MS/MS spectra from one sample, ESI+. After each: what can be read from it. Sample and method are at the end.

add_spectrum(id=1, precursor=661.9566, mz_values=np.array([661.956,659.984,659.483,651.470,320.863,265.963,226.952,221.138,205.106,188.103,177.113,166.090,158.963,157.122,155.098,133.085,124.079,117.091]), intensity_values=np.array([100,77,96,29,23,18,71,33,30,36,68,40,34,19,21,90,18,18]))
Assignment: By mass alone: 157.122 C9H17O2+, 117.091 C6H13O2+. Elutes at 14.4 min.

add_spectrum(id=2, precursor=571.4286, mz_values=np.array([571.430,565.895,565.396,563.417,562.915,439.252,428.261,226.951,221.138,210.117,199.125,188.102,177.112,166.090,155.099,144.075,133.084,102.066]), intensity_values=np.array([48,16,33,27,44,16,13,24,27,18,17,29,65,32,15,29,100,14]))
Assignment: By mass alone: 144.075 C5H10N3O2+. Elutes at 14.4 min.

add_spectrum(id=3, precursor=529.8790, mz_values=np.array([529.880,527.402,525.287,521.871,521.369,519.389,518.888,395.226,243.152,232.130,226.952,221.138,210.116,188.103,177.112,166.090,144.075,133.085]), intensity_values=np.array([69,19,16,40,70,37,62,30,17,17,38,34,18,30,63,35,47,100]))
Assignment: No annotation. Elutes at 14.5 min.

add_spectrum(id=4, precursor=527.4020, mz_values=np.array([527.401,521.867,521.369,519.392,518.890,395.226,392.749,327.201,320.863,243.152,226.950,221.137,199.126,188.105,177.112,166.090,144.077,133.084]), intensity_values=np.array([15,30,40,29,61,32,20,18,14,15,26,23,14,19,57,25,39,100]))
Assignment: Not annotated. Elutes at 14.5 min.

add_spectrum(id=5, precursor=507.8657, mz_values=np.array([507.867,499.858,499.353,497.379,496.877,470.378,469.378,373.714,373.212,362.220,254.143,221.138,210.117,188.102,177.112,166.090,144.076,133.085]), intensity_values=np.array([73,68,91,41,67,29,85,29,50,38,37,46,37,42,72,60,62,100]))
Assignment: Unknown. Elutes at 14.5 min.

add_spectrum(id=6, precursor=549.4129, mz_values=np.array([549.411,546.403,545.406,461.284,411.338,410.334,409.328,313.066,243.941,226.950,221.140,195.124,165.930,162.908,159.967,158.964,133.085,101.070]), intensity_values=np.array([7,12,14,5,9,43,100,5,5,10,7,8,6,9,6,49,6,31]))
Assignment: By mass alone: 133.085 C6H13O3+, 101.070 C4H9N2O+. Elutes at 14.5 min.

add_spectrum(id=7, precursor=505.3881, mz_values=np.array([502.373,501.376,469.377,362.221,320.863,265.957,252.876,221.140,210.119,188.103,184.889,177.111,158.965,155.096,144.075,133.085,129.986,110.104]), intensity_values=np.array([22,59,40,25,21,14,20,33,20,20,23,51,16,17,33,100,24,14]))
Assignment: By mass alone: 144.075 C5H10N3O2+, 133.085 C6H13O3+. Elutes at 14.5 min.

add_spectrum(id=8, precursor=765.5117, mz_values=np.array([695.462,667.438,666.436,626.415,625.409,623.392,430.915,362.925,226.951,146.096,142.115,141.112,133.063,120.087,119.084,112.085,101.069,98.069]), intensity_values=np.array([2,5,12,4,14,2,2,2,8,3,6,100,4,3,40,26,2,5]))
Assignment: By mass alone: 119.084 C9H11+, 112.085 C5H10N3+. Elutes at 14.6 min.

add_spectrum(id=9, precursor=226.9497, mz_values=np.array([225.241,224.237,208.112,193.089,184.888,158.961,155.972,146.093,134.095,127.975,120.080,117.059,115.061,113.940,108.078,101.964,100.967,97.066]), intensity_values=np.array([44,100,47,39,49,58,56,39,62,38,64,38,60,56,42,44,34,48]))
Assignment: Not annotated. Elutes at 14.9 min.

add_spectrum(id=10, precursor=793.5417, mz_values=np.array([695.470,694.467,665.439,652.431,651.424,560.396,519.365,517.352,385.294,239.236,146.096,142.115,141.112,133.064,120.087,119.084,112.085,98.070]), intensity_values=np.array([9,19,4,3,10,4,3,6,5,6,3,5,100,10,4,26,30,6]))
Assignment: By mass alone: 119.084 C9H11+, 112.085 C5H10N3+, 98.070 C4H8N3+. Elutes at 15.0 min.

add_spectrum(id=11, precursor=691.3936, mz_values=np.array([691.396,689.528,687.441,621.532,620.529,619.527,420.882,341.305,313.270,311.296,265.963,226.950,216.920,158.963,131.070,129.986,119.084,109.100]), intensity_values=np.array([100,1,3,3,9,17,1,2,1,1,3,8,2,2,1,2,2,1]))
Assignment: By mass alone: 131.070 C6H11O3+, 119.084 C9H11+, 109.100 C8H13+. Elutes at 15.0 min.

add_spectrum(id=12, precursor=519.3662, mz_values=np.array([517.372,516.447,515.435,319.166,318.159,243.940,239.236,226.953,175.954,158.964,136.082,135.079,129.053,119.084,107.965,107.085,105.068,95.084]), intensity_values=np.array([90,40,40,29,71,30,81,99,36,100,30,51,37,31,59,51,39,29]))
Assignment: Best ion formula, uncertain: C31H51O6+. Some main peaks are unassigned, so the spectrum may be mixed. Elutes at 15.0 min.

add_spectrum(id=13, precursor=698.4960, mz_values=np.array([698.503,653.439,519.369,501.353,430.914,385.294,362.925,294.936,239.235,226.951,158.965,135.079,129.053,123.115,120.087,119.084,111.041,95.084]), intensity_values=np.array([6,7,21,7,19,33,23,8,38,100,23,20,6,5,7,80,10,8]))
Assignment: By mass alone: 119.084 C9H11+, 95.084 C7H11+. Elutes at 15.0 min.

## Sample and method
Organism: Xenorhabdus
Instrument: impact
Preparation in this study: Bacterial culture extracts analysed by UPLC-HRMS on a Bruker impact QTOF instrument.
Project: Xenorhabdus Photorhabdus GoetheUni
Keywords: Xenorhabdus, Photorhabus
